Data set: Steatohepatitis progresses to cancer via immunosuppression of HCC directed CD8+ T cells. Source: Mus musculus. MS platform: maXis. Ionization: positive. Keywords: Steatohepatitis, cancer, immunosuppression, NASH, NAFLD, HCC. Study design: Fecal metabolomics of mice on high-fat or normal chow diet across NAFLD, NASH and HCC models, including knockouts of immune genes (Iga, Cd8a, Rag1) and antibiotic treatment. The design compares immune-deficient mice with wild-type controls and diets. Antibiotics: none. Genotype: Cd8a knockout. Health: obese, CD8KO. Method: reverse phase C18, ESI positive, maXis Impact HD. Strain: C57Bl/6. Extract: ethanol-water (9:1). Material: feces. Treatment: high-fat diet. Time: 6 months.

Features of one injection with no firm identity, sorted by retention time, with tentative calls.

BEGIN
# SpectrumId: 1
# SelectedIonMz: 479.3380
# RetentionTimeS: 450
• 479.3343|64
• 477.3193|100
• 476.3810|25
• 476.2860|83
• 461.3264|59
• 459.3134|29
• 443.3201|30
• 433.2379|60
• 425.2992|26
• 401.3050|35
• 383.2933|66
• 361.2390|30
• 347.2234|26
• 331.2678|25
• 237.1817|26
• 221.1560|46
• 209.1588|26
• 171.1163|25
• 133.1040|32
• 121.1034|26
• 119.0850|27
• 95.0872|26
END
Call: Ion formula probably C28H47O6+. (p = 0.60).
Annotated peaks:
95.0872 C7H11+
119.0850 C9H11+
121.1034 C9H13+
171.1163 C13H15+
221.1560 C14H21O2+
331.2678 C22H35O2+
347.2234 C21H31O4+
361.2390 C22H33O4+
383.2933 C26H39O2+ loss of C2H8O4
401.3050 C26H41O3+ loss of C2H6O3
443.3201 C28H43O4+ loss of 2 H2O
461.3264 C28H45O5+ loss of H2O
479.3343 precursor

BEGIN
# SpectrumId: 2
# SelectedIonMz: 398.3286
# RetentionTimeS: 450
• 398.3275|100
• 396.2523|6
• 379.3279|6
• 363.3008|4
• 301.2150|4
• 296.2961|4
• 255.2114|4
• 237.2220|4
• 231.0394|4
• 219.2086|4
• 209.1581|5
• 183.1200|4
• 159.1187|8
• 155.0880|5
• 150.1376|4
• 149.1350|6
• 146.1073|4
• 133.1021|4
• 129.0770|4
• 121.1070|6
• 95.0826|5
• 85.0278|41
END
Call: Ion formula probably C23H44NO4+. Class: Fatty Acyls. (p = 0.82).
Annotated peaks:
85.0278 C4H5O2+
133.1021 C10H13+
159.1187 C12H15+
237.2220 C16H29O+
296.2961 C19H38NO+
398.3275 precursor

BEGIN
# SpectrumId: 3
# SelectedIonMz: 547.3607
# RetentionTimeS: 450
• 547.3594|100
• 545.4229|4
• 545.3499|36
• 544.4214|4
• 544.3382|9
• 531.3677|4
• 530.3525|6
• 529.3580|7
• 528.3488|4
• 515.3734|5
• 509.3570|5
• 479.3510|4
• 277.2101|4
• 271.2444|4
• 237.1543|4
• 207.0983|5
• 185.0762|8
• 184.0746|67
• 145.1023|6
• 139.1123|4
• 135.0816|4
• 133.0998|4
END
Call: Ion formula probably C28H53NO7P+. What was isolated is the M+1 isotope of that ion. (p = 0.79)

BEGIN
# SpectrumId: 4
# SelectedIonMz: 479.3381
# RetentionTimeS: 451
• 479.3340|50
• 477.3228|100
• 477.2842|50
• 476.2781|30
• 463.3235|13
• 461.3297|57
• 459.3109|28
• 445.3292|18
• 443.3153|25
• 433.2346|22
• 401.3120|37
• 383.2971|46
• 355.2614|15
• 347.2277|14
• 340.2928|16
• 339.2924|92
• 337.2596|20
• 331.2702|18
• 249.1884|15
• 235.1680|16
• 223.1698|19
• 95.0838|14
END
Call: Losses from the precursor: H2O to 461.3297, 2 H2O to 443.3153.

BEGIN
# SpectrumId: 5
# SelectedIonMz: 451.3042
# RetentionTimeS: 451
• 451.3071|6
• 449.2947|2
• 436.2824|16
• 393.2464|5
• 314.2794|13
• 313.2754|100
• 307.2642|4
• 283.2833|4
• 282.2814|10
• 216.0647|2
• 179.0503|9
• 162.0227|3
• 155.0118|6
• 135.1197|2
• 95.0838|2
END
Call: Ion formula probably C22H45NO6P+. What was isolated is the M+1 isotope of that ion. (p = 0.54)

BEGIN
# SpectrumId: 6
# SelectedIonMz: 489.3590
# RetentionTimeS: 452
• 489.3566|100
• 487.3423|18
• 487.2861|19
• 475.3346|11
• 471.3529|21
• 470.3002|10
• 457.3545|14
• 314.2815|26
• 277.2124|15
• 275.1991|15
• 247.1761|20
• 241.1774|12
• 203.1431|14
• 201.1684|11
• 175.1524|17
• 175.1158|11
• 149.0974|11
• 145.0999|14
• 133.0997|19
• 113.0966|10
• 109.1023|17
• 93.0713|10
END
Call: Ion formula C30H49O5+; adduct and structure open.

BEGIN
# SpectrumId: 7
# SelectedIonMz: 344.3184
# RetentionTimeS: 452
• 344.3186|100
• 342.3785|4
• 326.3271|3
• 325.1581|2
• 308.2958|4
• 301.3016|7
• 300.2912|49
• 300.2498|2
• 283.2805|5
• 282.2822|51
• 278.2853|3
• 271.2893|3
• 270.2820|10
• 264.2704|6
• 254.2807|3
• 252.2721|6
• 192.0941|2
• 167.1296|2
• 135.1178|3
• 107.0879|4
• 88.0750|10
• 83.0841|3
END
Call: Ion C20H42NO3+, likely [M+H]+ of C20H41NO3; structure open. (p = 0.70).
Annotated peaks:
88.0750 C4H10NO+
135.1178 C10H15+
252.2721 C17H34N+ loss of C3H8O3
264.2704 C18H34N+ loss of C2H8O3
270.2820 C17H36NO+ loss of C3H6O2
278.2853 C19H36N+ loss of CH6O3
282.2822 C18H36NO+ loss of C2H6O2
300.2912 C18H38NO2+ loss of C2H4O
308.2958 C20H38NO+ loss of 2 H2O
344.3186 precursor
Structure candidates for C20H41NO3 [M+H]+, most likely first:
0.10 4-(hydroxymethyl)-2-methyl-6-tetradecyl-1,3-oxazinan-5-ol, CCCCCCCCCCCCCCC1OC(C)NC(CO)C1O
0.90 not listed

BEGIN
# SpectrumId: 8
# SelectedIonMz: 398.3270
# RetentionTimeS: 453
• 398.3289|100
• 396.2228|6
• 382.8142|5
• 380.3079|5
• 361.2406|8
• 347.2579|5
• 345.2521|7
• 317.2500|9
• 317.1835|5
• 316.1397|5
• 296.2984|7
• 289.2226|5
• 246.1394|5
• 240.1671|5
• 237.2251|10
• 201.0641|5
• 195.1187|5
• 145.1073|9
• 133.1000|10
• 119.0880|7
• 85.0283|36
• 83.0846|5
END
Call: Ion formula probably C23H44NO4+.

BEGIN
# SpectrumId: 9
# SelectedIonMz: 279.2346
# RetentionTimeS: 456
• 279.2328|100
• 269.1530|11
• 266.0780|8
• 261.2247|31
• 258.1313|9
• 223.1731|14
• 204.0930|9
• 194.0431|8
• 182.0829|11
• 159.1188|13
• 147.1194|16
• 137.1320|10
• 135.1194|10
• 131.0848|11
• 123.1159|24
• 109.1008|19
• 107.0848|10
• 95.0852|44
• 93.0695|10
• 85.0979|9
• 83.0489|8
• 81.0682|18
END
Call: Ion formula probably C18H31O2+.

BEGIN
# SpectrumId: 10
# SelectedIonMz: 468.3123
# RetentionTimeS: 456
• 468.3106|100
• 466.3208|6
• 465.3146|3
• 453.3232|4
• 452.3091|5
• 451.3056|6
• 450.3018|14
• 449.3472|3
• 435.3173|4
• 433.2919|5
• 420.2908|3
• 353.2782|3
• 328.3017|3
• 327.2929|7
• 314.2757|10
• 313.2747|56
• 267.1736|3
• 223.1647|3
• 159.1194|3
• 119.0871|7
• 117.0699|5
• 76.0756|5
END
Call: Ion formula probably C22H47NO7P+. Class: Glycerophospholipids. A better scan would help confirm this. (p = 0.87).
Annotated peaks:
76.0756 C3H10NO+
117.0699 C9H9+
119.0871 C9H11+
267.1736 C12H28O4P+
313.2747 C19H37O3+
327.2929 C20H39O3+
420.2908 C21H43NO5P+ loss of CH4O2
450.3018 C22H45NO6P+ loss of H2O
468.3106 precursor

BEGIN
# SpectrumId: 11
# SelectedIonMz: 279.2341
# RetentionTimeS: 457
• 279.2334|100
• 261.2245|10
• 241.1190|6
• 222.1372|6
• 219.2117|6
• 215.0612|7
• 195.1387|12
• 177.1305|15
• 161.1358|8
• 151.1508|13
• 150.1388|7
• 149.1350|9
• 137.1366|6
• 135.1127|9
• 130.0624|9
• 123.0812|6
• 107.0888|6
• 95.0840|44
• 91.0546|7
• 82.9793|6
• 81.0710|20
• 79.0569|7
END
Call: Ion formula probably C18H31O2+.

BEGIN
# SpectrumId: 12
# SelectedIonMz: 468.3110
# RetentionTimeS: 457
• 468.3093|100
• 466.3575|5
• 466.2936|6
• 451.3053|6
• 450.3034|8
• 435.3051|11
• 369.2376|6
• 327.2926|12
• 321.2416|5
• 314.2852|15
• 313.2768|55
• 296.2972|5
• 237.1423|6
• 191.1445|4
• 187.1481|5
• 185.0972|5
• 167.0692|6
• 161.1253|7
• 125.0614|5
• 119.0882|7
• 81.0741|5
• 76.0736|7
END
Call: Ion formula probably C22H47NO7P+. Class: Glycerophospholipids. A better scan would help confirm this. (p = 0.87).
Annotated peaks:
125.0614 C7H9O2+
185.0972 C13H13O+
187.1481 C14H19+
191.1445 C13H19O+
296.2972 C19H38NO+
313.2768 C19H37O3+
321.2416 C20H33O3+
327.2926 C20H39O3+
450.3034 C22H45NO6P+ loss of H2O
468.3093 precursor

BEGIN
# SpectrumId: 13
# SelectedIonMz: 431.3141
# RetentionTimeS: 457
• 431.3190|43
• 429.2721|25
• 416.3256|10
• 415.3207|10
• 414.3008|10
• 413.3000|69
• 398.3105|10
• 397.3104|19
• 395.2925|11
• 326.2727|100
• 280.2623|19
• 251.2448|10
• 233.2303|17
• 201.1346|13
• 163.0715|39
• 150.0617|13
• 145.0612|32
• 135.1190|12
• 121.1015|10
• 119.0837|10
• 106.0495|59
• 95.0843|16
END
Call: Ion formula probably C22H43N2O6+. (p = 0.58).
Annotated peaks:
106.0495 C3H8NO3+
119.0837 C4H11N2O2+
121.1015 C9H13+
135.1190 C10H15+
145.0612 C5H9N2O3+
163.0715 C5H11N2O4+
280.2623 C18H34NO+
326.2727 C19H36NO3+
395.2925 C22H39N2O4+ loss of 2 H2O
413.3000 C22H41N2O5+ loss of H2O
431.3190 precursor

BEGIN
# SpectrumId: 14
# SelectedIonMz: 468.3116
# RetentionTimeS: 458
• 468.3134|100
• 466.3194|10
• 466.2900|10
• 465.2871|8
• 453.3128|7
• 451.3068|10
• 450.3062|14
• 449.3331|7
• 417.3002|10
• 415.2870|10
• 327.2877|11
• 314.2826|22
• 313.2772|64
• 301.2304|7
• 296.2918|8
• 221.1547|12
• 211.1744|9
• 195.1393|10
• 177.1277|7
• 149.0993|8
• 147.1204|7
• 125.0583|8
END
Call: Ion formula probably C22H47NO7P+. Class: Glycerophospholipids. A better scan would help confirm this. (p = 0.88).
Annotated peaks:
177.1277 C12H17O+
195.1393 C12H19O2+
221.1547 C14H21O2+
313.2772 C19H37O3+
468.3134 precursor

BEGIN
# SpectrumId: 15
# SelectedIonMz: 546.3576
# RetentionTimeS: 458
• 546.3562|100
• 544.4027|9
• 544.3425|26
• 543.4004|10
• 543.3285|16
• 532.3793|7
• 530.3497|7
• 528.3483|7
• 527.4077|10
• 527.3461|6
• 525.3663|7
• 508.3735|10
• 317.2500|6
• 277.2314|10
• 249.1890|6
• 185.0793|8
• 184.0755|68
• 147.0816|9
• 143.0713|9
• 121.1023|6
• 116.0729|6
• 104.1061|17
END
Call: A weak lead: LPC 20:3, C28H52NO7P, [M+H]+. (p = 0.58).
Annotated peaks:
104.1061 C5H14NO+
121.1023 C9H13+
143.0713 C7H11O3+
147.0816 C10H11O+
317.2500 C21H33O2+
528.3483 C28H51NO6P+ loss of H2O
546.3562 precursor
